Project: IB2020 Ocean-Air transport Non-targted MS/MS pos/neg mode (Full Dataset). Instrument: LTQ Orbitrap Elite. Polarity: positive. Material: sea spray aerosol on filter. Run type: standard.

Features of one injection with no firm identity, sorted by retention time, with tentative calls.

{"Id": "S1", "SelectedIonMz": 658.5086, "Charge": "1+", "RtS": 619, "masses": [603.4482, 346.0644, 318.7298, 177.1118, 133.0854, 131.0696, 123.0796, 117.0898, 113.0592, 109.1006, 107.0697, 89.0592, 87.0435, 85.0889], "heights": [229, 210, 245, 2507, 10000, 555, 229, 213, 359, 291, 878, 9028, 476, 212], "assignment": ["", "", "", "C8H17O4+", "C6H13O3+", "C6H11O3+", "", "", "", "", "C4H11O3+", "C4H9O2+", "C4H7O2+", ""]}
-> C33H72NO11+; most likely C33H68O11 as [M+NH4]+. No structure assigned. Likely class: Organooxygen compounds.
Structure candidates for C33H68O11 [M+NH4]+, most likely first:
  23% C13-Alcohol-10-ethoxylate, CCCCCCCCCCCCCOCCOCCOCCOCCOCCOCCOCCOCCOCCOCCO
  20% CCCCCCCCCCCC(C)OCCOCCOCCOCCOCCOCCOCCOCCOCCOCCO
  5% CC(C)CCCCCCCCCCOCCOCCOCCOCCOCCOCCOCCOCCOCCOCCO
  52% none of these

{"Id": "S2", "SelectedIonMz": 477.2237, "Charge": "1+", "RtS": 625, "masses": [477.2236, 390.1744, 389.1713, 280.0655, 279.0621, 199.1688, 171.0050, 111.1164, 91.0538, 69.0695], "heights": [10000, 252, 1790, 603, 6553, 163, 252, 1527, 192, 264], "assignment": ["C27H34NaO6+ (precursor)", "", "", "", "", "", "", "C8H15+", "", "C5H9+"]}
-> Tentatively CC(C)C(=O)OCC(C)(C)C(OC(=O)c1ccccc1C(=O)OCc1ccccc1)C(C)C or a related isomer (C27H34O6, [M+Na]+). Likely class: Benzene and substituted derivatives.
Structure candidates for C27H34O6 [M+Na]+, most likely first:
  56% CC(C)C(=O)OCC(C)(C)C(OC(=O)c1ccccc1C(=O)OCc1ccccc1)C(C)C
  8% CCCC(=O)OCC(C)(C)C(OC(=O)c1ccccc1C(=O)OCc1ccccc1)C(C)C
  3% CC(C)C(=O)OC(C(C)C)C(C)(C)COC(=O)c1ccccc1C(=O)OCc1ccccc1 (in silico)
  33% none of these

{"Id": "S3", "SelectedIonMz": 433.3280, "Charge": "1+", "RtS": 626, "masses": [433.3276, 415.3172, 415.2749, 389.3384, 373.3070, 345.3124, 179.1426, 179.1066, 173.1304, 163.1475, 161.1321, 151.1478, 149.1319, 137.0954, 135.1167, 133.1008, 123.1160, 123.0803, 121.1006, 109.1005, 95.0853, 83.0855], "heights": [10000, 410, 168, 284, 179, 276, 148, 165, 151, 191, 167, 197, 199, 177, 155, 234, 321, 359, 187, 479, 180, 179], "assignment": ["C27H45O4+ (precursor)", "C27H43O3+ (loss of H2O)", "", "C26H45O2+ (loss of CO2)", "C25H41O2+ (loss of C2H4O2)", "C24H41O+ (loss of C3H4O3)", "C12H19O+", "C11H15O2+", "C13H17+", "C12H19+", "C12H17+", "C11H19+", "C11H17+", "C9H13O+", "C10H15+", "C10H13+", "C9H15+", "", "C9H13+", "C8H13+", "C7H11+", "C6H11+"]}
-> Ion formula probably C27H45O4+. This spectrum alone may not be enough to confirm it.

{"Id": "S4", "SelectedIonMz": 637.3038, "Charge": "1+", "RtS": 630, "masses": [637.3009, 582.2440, 581.2407, 526.1818, 525.1782, 470.1200, 469.1160, 394.0883, 393.0849, 338.0259, 337.0226, 295.1083, 239.0458, 189.1630, 147.1163, 83.0487, 57.0695], "heights": [454, 2971, 10000, 1865, 7290, 287, 1396, 673, 4958, 359, 3276, 460, 649, 279, 718, 222, 206], "assignment": ["C33H51O8P2+ (precursor)", "", "C29H43O8P2+ (loss of C4H8)", "", "C25H35O8P2+ (loss of C8H16)", "", "C21H27O8P2+ (loss of C12H24)", "", "C15H23O8P2+", "", "", "", "C11H12O4P+", "", "C11H15+", "", ""]}
-> Ion formula probably C33H51O8P2+.
Structure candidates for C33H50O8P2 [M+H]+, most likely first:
  47% CC(C)(C)c1ccc(OP2(=O)OCC3(CO2)COP(=O)(Oc2ccc(C(C)(C)C)cc2C(C)(C)C)OC3)c(C(C)(C)C)c1
  53% none of these

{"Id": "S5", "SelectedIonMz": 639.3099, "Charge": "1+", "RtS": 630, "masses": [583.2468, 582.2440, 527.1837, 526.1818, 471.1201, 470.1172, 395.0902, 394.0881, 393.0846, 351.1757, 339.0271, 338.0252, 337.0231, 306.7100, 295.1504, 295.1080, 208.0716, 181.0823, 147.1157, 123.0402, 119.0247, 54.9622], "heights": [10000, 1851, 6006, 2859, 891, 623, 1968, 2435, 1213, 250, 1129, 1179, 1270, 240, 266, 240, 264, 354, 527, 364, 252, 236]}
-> Ion formula probably C33H51O8P2+. The selected precursor is its M+2 isotope peak.

{"Id": "S6", "SelectedIonMz": 659.2855, "Charge": "1+", "RtS": 630, "masses": [659.2867, 571.4350, 512.8773, 506.8230, 495.7184, 477.3441, 375.2502, 363.7266, 339.7388, 326.2156, 291.1567, 261.1451, 153.0902, 133.0854, 123.0804, 123.0409, 99.0026, 90.8748, 89.0593], "heights": [10000, 888, 430, 469, 429, 423, 651, 457, 407, 401, 470, 438, 492, 1442, 554, 465, 421, 394, 942], "assignment": ["C33H50NaO8P2+ (precursor)", "", "", "", "", "", "", "", "", "", "", "C14H22NaO3+", "C9H13O2+", "", "", "C5H8NaO2+", "", "", ""]}
-> [M+Na]+ of C33H50O8P2; best candidate, uncertain: CC(C)(C)c1ccc(OP2(=O)OCC3(CO2)COP(=O)(Oc2ccc(C(C)(C)C)cc2C(C)(C)C)OC3)c(C(C)(C)C)c1. This ion alone may not settle the call.

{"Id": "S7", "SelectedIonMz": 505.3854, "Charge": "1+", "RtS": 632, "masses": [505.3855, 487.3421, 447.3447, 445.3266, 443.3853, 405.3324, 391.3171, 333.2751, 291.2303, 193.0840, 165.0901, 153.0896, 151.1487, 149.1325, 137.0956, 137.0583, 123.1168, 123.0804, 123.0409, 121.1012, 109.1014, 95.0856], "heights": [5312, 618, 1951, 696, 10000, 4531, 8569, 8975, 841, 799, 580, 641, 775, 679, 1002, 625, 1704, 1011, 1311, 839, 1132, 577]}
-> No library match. Tentative formulas, best first: C31H53O5+ 0.35. Fragments with one fitting formula: 151.1487 C11H19+, 149.1325 C11H17+, 123.1168 C9H15+, 121.1012 C9H13+, 109.1014 C8H13+, 95.0856 C7H11+.

{"Id": "S8", "SelectedIonMz": 716.5506, "Charge": "1+", "RtS": 633, "masses": [514.7906, 237.1680, 177.1121, 175.0965, 133.0856, 131.0695, 123.0798, 107.0696, 89.0594, 87.0437], "heights": [255, 244, 1826, 304, 10000, 520, 354, 751, 8379, 649], "assignment": ["", "", "C8H17O4+", "", "C6H13O3+", "C6H11O3+", "", "C4H11O3+", "C4H9O2+", "C4H7O2+"]}
-> C36H78NO12+; most likely C36H74O12 as [M+NH4]+. No structure assigned. Likely class: Organooxygen compounds.
Structure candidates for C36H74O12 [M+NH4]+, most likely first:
  46% CCCCCCCCCCCCCCOCCOCCOCCOCCOCCOCCOCCOCCOCCOCCOCCO
  54% none of these

{"Id": "S9", "SelectedIonMz": 282.2783, "Charge": "1+", "RtS": 633, "masses": [282.2785, 265.2520, 247.2416, 163.1478, 149.1322, 142.1223, 139.1114, 135.1165, 128.1067, 125.0957, 123.1165, 121.1008, 114.0910, 111.1164, 111.0800, 109.1008, 100.0753, 97.1008, 95.0851, 83.0851, 81.0695, 69.0695], "heights": [10000, 3589, 4497, 1055, 1520, 828, 730, 1672, 1234, 779, 721, 1006, 1649, 1572, 816, 1092, 1048, 2349, 1276, 1797, 837, 844], "assignment": ["C18H36NO+ (precursor)", "C18H33O+ (loss of NH3)", "C18H31+ (loss of H2O + NH3)", "", "C11H17+ (loss of C7H19NO)", "C8H16NO+ (loss of C10H20)", "C9H15O+ (loss of C9H21N)", "C10H15+ (loss of C8H21NO)", "C7H14NO+ (loss of C11H22)", "C8H13O+ (loss of C10H23N)", "C9H15+ (loss of C9H21NO)", "C9H13+ (loss of C9H23NO)", "C6H12NO+ (loss of C12H24)", "C8H15+ (loss of C10H21NO)", "C7H11O+ (loss of C11H25N)", "C8H13+ (loss of C10H23NO)", "C5H10NO+ (loss of C13H26)", "C7H13+ (loss of C11H23NO)", "C7H11+ (loss of C11H25NO)", "C6H11+ (loss of C12H25NO)", "C6H9+", "C5H9+"]}
-> A weak lead: FA 18:1 amide, C18H35NO, [M+H]+.

{"Id": "S10", "SelectedIonMz": 584.4710, "Charge": "1+", "RtS": 636, "masses": [371.2260, 327.2004, 283.1739, 239.1482, 221.1375, 177.1115, 151.0961, 133.0854, 131.0699, 130.0857, 107.0698, 89.0592, 87.0436], "heights": [898, 427, 319, 290, 276, 2661, 222, 10000, 281, 323, 654, 8105, 335], "assignment": ["C16H35O9+", "C14H31O8+", "", "", "", "C8H17O4+", "", "C6H13O3+", "", "", "C4H11O3+", "C4H9O2+", ""]}
-> Tentatively CCCCCCCCCCCCCCOCCOCCOCCOCCOCCOCCOCCOCCO or a related isomer (C30H62O9, [M+NH4]+). Likely class: Organooxygen compounds.
Structure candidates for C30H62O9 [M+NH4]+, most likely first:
  60% CCCCCCCCCCCCCCOCCOCCOCCOCCOCCOCCOCCOCCO
  40% none of these

{"Id": "S11", "SelectedIonMz": 628.4971, "Charge": "1+", "RtS": 636, "masses": [415.2541, 371.2266, 283.1755, 221.1388, 177.1115, 133.0855, 131.0703, 130.0858, 109.1008, 107.0697, 89.0592, 87.0442], "heights": [237, 218, 275, 291, 2426, 10000, 305, 370, 205, 769, 8433, 440], "assignment": ["", "", "", "", "C8H17O4+", "C6H13O3+", "", "", "", "C4H11O3+", "C4H9O2+", "C4H7O2+"]}
-> Tentatively CCCCCCCCCCCCCCOCCOCCOCCOCCOCCOCCOCCOCCOCCO or a related isomer (C32H66O10, [M+NH4]+).
Structure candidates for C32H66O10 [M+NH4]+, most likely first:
  64% CCCCCCCCCCCCCCOCCOCCOCCOCCOCCOCCOCCOCCOCCO
  36% none of these

{"Id": "S12", "SelectedIonMz": 540.4454, "Charge": "1+", "RtS": 638, "masses": [327.2003, 283.1742, 239.1483, 195.1219, 177.1116, 151.0960, 133.0855, 130.0858, 107.0699, 89.0592], "heights": [1924, 594, 490, 227, 2406, 312, 10000, 317, 643, 7676], "assignment": ["C14H31O8+", "C12H27O7+", "C10H23O6+", "", "", "", "", "", "C4H11O3+", ""]}
-> Tentatively CCCCCCCCCCCCCCOCCOCCOCCOCCOCCOCCOCCO or a related isomer (C28H58O8, [M+NH4]+).
Structure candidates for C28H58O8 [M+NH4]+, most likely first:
  60% CCCCCCCCCCCCCCOCCOCCOCCOCCOCCOCCOCCO
  40% none of these

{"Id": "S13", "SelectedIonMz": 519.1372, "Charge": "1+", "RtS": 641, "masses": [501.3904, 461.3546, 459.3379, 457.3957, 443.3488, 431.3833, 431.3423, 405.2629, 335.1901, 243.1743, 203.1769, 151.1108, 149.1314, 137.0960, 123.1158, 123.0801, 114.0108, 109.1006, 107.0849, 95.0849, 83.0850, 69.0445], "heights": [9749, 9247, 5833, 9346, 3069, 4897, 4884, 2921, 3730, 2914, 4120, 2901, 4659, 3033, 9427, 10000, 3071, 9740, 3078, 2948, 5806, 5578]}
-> Reads as siloxane background ion. This scan alone may not settle the call.

{"Id": "S14", "SelectedIonMz": 496.4194, "Charge": "1+", "RtS": 642, "masses": [283.1741, 239.1480, 195.1220, 177.1116, 151.0958, 133.0854, 130.0856, 117.0903, 111.1163, 109.1009, 107.0700, 97.1004, 89.0592, 85.1007, 73.0645, 71.0850, 69.0699, 57.0702], "heights": [2637, 736, 656, 2458, 493, 10000, 452, 314, 235, 219, 794, 355, 9604, 1049, 358, 1289, 228, 463], "assignment": ["C12H27O7+", "C10H23O6+", "C8H19O5+", "", "C6H15O4+", "", "", "", "", "", "C4H11O3+", "", "", "C6H13+", "", "C5H11+", "", "C4H9+"]}
-> C26H58NO7+; most likely C26H54O7 as [M+NH4]+. No structure assigned.
Structure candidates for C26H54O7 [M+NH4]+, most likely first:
  30% 3,6,9,12,15,18-Hexaoxadotriacontan-1-ol, CCCCCCCCCCCCCCOCCOCCOCCOCCOCCOCCO
  7% CCCCCCCCCCCCC(C)OCCOCCOCCOCCOCCOCCO (in silico)
  63% none of these

{"Id": "S15", "SelectedIonMz": 209.1529, "Charge": "1+", "RtS": 648, "masses": [209.1535, 191.1421, 173.1316, 163.1471, 163.1119, 151.0755, 149.1321, 149.0954, 147.1170, 139.0857, 135.1169, 135.0804, 131.0849, 127.0867, 121.1012, 109.1004, 107.0852, 100.1115, 95.0849, 93.0691, 83.0849, 81.0694], "heights": [10000, 2174, 2028, 1088, 516, 566, 1869, 945, 544, 975, 565, 591, 665, 499, 546, 793, 1317, 1682, 2006, 652, 742, 1635], "assignment": ["C13H21O2+ (precursor)", "C13H19O+ (loss of H2O)", "C13H17+ (loss of 2 H2O)", "C12H19+ (loss of CH2O2)", "C11H15O+ (loss of C2H6O)", "C9H11O2+ (loss of C4H10)", "C11H17+ (loss of C2H4O2)", "C10H13O+ (loss of C3H8O)", "C11H15+ (loss of C2H6O2)", "", "C10H15+ (loss of C3H6O2)", "C9H11O+ (loss of C4H10O)", "C10H11+ (loss of C3H10O2)", "", "C9H13+ (loss of C4H8O2)", "C8H13+ (loss of C5H8O2)", "C8H11+ (loss of C5H10O2)", "", "C7H11+ (loss of C6H10O2)", "C7H9+ (loss of C6H12O2)", "C6H11+ (loss of C7H10O2)", "C6H9+ (loss of C7H12O2)"]}
-> C13H21O2+; most likely C13H20O2 as [M+H]+. No structure assigned.

{"Id": "S16", "SelectedIonMz": 523.3223, "Charge": "1+", "RtS": 651, "masses": [523.3206, 463.3012, 403.2801, 381.2984, 365.2648, 305.2422, 265.2516, 181.0467, 159.0643], "heights": [6187, 10000, 1869, 1580, 2832, 393, 282, 578, 568], "assignment": ["C27H48NaO8+ (precursor)", "C25H44NaO6+ (loss of C2H4O2)", "", "", "", "", "", "C7H10NaO4+", "C7H11O4+"]}
-> C27H48NaO8+; most likely C27H48O8 as [M+Na]+. No structure assigned.
Structure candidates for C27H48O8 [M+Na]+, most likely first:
  30% 2,3-diacetyloxypropyl 12-acetyloxyoctadecanoate, CCCCCCC(CCCCCCCCCCC(=O)OCC(COC(C)=O)OC(C)=O)OC(C)=O
  13% 1,3-diacetyloxypropan-2-yl 12-acetyloxyoctadecanoate, CCCCCCC(CCCCCCCCCCC(=O)OC(COC(C)=O)COC(C)=O)OC(C)=O
  10% CCCCCCCC(CCCCCCCCCC(=O)OCC(COC(C)=O)OC(C)=O)OC(C)=O
  5% 2,3-diacetyloxypropyl 10-acetyloxyoctadecanoate, CCCCCCCCC(CCCCCCCCC(=O)OCC(COC(C)=O)OC(C)=O)OC(C)=O
  4% 2,3-diacetyloxypropyl 3-acetyloxyoctadecanoate, CCCCCCCCCCCCCCCC(CC(=O)OCC(COC(C)=O)OC(C)=O)OC(C)=O
  38% none of these

{"Id": "S17", "SelectedIonMz": 363.2516, "Charge": "1+", "RtS": 653, "masses": [345.3130, 195.1222, 151.1477, 149.1321, 149.0227, 137.1324, 137.0956, 135.1170, 133.0855, 123.1163, 123.0806, 109.1008, 107.0697, 99.1168, 97.1012, 89.0590, 85.1014, 83.0857, 71.0857, 69.0700, 57.0705, 57.0677], "heights": [558, 625, 792, 480, 10000, 845, 759, 856, 2488, 1838, 666, 2120, 476, 830, 884, 4259, 855, 809, 764, 634, 2330, 1008], "assignment": ["", "", "C11H19+", "C11H17+", "C8H5O3+", "C10H17+", "C9H13O+", "C10H15+", "", "C9H15+", "", "C8H13+", "C4H11O3+", "C7H15+", "C7H13+", "", "C6H13+", "C6H11+", "C5H11+", "C5H9+", "C4H9+", ""]}
-> C22H35O4+; most likely C22H34O4 as [M+H]+. No structure assigned. Likely class: Benzene and substituted derivatives.
Structure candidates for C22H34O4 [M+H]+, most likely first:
  20% Diisoheptyl phthalate, CC(C)CCCCOC(=O)c1ccccc1C(=O)OCCCCC(C)C
  20% Diheptyl phthalate, CCCCCCCOC(=O)c1ccccc1C(=O)OCCCCCCC
  5% bis(2,4-dimethylpentan-3-yl) benzene-1,2-dicarboxylate, CC(C)C(OC(=O)c1ccccc1C(=O)OC(C(C)C)C(C)C)C(C)C
  55% none of these

{"Id": "S18", "SelectedIonMz": 554.4603, "Charge": "1+", "RtS": 655, "masses": [327.2003, 283.1767, 255.2687, 239.1492, 177.1116, 151.0957, 133.0854, 130.0856, 123.1160, 117.0904, 111.1161, 109.1005, 107.0696, 97.1006, 89.0592, 87.0435, 85.1006, 83.0852, 73.0645, 71.0851, 69.0695, 57.0695], "heights": [630, 424, 261, 333, 2122, 282, 9165, 478, 252, 453, 431, 278, 748, 745, 10000, 431, 2087, 347, 446, 2111, 305, 676], "assignment": ["C14H31O8+", "", "", "", "", "", "", "", "", "C6H13O2+", "C8H15+", "", "C4H11O3+", "C7H13+", "", "C4H7O2+", "C6H13+", "", "C4H9O+", "C5H11+", "", "C4H9+"]}
-> Tentatively CCCCCCCCCCCCCCCOCCOCCOCCOCCOCCOCCOCCO or a related isomer (C29H60O8, [M+NH4]+). Likely class: Organooxygen compounds.
Structure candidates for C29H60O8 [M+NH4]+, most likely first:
  63% CCCCCCCCCCCCCCCOCCOCCOCCOCCOCCOCCOCCO
  37% none of these

{"Id": "S19", "SelectedIonMz": 466.4085, "Charge": "1+", "RtS": 656, "masses": [458.4650, 239.1479, 219.9876, 195.1223, 177.1116, 151.0960, 138.1342, 137.1324, 133.0854, 130.0861, 117.0903, 111.1167, 111.0497, 107.0698, 97.1009, 89.0592, 87.0436, 85.1005, 83.0856, 73.0645, 71.0852, 57.0704], "heights": [226, 2852, 238, 714, 1576, 883, 244, 226, 9287, 558, 257, 569, 219, 945, 620, 10000, 363, 1707, 485, 238, 1754, 562], "assignment": ["", "C10H23O6+", "", "C8H19O5+", "", "C6H15O4+", "", "", "", "", "", "C8H15+", "", "C4H11O3+", "C7H13+", "", "", "C6H13+", "C6H11+", "", "C5H11+", "C4H9+"]}
-> Tentatively CCCCCCCCCCCCCCCOCCOCCOCCOCCOCCO or a related isomer (C25H52O6, [M+NH4]+). Likely class: Organooxygen compounds.
Structure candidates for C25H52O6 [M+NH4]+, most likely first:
  51% CCCCCCCCCCCCCCCOCCOCCOCCOCCOCCO
  49% none of these

{"Id": "S20", "SelectedIonMz": 663.4519, "Charge": "1+", "RtS": 661, "masses": [645.9542, 635.8278, 607.3804, 557.8856, 551.3258, 495.2634, 476.4074, 439.2010, 300.8190, 239.0499, 231.1300, 224.8711, 213.8548, 187.0110, 135.0146, 134.1392, 116.9671, 102.8627, 100.0924, 89.0578, 82.0292, 76.8723], "heights": [268, 273, 268, 265, 3772, 10000, 281, 1710, 300, 251, 253, 282, 300, 259, 293, 255, 254, 280, 279, 249, 260, 267], "assignment": ["", "", "", "", "C34H48O4P+ (loss of C8H16)", "C30H40O4P+ (loss of C12H24)", "", "C26H32O4P+", "", "", "", "", "", "", "", "", "", "", "", "", "", ""]}
-> C42H64O4P+; most likely C42H63O4P as [M+H]+. No structure assigned. This scan alone may not settle the call.
Structure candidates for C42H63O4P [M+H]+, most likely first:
  27% Tris(2,4-di-tert-butylphenyl)phosphate, CC(C)(C)c1ccc(OP(=O)(Oc2ccc(C(C)(C)C)cc2C(C)(C)C)Oc2ccc(C(C)(C)C)cc2C(C)(C)C)c(C(C)(C)C)c1
  3% tris(2,5-ditert-butylphenyl) phosphate, CC(C)(C)c1ccc(C(C)(C)C)c(OP(=O)(Oc2cc(C(C)(C)C)ccc2C(C)(C)C)Oc2cc(C(C)(C)C)ccc2C(C)(C)C)c1
  70% none of these

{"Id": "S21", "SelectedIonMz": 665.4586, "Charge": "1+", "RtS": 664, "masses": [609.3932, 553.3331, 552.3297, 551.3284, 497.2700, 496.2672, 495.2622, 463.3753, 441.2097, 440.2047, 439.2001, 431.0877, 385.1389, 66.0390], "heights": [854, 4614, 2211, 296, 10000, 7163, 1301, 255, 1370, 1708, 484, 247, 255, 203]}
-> Ion formula probably C42H64O4P+. The selected precursor is its M+2 isotope peak.

{"Id": "S22", "SelectedIonMz": 612.5023, "Charge": "1+", "RtS": 667, "masses": [461.7584, 345.7257, 287.3550, 177.1111, 133.0854, 130.0862, 123.0801, 117.0905, 113.0595, 111.1163, 109.1014, 107.0693, 97.1007, 95.0852, 89.0592, 87.0440, 85.1007, 83.0854, 73.0648, 71.0852, 57.0704, 57.0677], "heights": [277, 317, 292, 2159, 8242, 645, 338, 984, 280, 318, 536, 1221, 630, 305, 10000, 292, 1808, 624, 529, 1328, 822, 325], "assignment": ["", "", "", "", "", "", "", "C6H13O2+", "", "", "C8H13+", "C4H11O3+", "C7H13+", "", "", "", "C6H13+", "C6H11+", "C4H9O+", "C5H11+", "C4H9+", ""]}
-> Tentatively CCCCCCCCCCCCCCCCOCCOCCOCCOCCOCCOCCOCCOCCO or a related isomer (C32H66O9, [M+NH4]+). Likely class: Organooxygen compounds.
Structure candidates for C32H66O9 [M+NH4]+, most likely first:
  69% CCCCCCCCCCCCCCCCOCCOCCOCCOCCOCCOCCOCCOCCO
  31% none of these
